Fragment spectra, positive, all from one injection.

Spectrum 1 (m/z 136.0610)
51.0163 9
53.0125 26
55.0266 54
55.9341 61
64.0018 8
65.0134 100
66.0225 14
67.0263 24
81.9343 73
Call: Tentative composition C5H6N5+. Much of the strong signal is not assigned to this ion. Retention time: 33 s.

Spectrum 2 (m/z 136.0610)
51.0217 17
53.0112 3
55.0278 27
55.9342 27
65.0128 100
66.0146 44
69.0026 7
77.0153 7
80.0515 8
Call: The ion is C5H6N5+. This scan alone may not settle the call. Retention time: 32 s.
Assigned peaks: 65.0128: C3HN2+ | 55.0278: C2H3N2+

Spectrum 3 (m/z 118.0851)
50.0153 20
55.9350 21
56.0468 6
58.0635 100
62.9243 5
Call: Tentative composition C5H12NO2+. Likely class: Carboxylic acids and derivatives. Retention time: 14 s.
Assigned peaks: 58.0635: C3H8N+

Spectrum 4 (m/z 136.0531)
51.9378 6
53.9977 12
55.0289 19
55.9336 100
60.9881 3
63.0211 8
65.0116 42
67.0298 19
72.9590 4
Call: Small ions: 67.0298 C3H3N2+. Formula: undetermined. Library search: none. Retention time: 25 s.

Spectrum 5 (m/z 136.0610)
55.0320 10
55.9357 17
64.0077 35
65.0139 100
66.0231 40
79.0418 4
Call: The ion is C5H6N5+. This scan alone may not settle the call. Much of the strong signal is not assigned to this ion. Retention time: 32 s.

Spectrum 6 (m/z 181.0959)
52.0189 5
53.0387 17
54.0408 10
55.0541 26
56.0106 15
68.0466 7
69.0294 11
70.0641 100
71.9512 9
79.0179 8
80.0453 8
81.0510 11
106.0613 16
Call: The ion is C9H13N2O2+. This scan alone may not settle the call. Retention time: 38 s.
Assigned peaks: 79.0179: C5H3O+ | 70.0641: C4H8N+ | 55.0541: C4H7+ | 53.0387: C4H5+ | 52.0189: C3H2N+

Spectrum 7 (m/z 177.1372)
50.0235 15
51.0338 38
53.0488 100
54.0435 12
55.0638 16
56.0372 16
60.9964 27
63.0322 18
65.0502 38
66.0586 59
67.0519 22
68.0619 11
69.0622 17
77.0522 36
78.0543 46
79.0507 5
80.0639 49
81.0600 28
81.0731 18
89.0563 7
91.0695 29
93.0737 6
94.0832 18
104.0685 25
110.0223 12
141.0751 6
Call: Tentative composition C11H17N2+. This scan alone may not settle the call. Much of the strong signal is not assigned to this ion. Retention time: 44 s.

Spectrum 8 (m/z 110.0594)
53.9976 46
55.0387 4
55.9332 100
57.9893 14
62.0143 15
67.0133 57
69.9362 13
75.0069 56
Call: C6H8NO+; most likely C6H7NO as [M+H]+. No structure assigned. Much of the strong signal is not assigned to this ion. Retention time: 33 s.

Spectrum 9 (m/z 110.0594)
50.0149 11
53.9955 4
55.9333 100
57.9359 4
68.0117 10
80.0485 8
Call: C6H8NO+; most likely C6H7NO as [M+H]+. No structure assigned. Much of the strong signal is not assigned to this ion. Retention time: 28 s.

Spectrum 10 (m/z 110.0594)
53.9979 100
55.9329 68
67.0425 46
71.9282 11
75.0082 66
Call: C6H8NO+; most likely C6H7NO as [M+H]+. No structure assigned. Much of the strong signal is not assigned to this ion. Retention time: 31 s.

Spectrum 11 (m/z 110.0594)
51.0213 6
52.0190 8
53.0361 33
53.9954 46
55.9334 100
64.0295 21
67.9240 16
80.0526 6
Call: The ion is C6H8NO+. This scan alone may not settle the call. Much of the strong signal is not assigned to this ion. Retention time: 29 s.

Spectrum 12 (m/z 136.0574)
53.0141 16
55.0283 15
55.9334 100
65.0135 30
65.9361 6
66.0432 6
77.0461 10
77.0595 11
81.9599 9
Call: Small ions: 55.0283 C2H3N2+. Formula: undetermined. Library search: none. Retention time: 27 s.

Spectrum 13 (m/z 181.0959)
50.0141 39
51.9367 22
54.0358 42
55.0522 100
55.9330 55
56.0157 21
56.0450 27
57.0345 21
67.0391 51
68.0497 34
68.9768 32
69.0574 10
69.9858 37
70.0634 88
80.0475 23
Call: The ion is C9H13N2O2+. This scan alone may not settle the call. Much of the strong signal is not assigned to this ion. Retention time: 40 s.

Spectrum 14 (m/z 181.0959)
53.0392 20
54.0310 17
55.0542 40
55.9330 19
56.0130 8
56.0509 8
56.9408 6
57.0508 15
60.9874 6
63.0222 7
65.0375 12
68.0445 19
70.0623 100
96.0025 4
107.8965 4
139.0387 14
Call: The ion is C9H13N2O2+. This scan alone may not settle the call. Much of the strong signal is not assigned to this ion. Retention time: 41 s.

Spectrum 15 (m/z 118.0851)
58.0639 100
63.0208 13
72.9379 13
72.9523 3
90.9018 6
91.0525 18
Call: Tentative composition C5H12NO2+. Retention time: 16 s.
Assigned peaks: 58.0639: C3H8N+

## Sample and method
Source: Antarctic bacteria
MS platform: Agilent QTOF
Study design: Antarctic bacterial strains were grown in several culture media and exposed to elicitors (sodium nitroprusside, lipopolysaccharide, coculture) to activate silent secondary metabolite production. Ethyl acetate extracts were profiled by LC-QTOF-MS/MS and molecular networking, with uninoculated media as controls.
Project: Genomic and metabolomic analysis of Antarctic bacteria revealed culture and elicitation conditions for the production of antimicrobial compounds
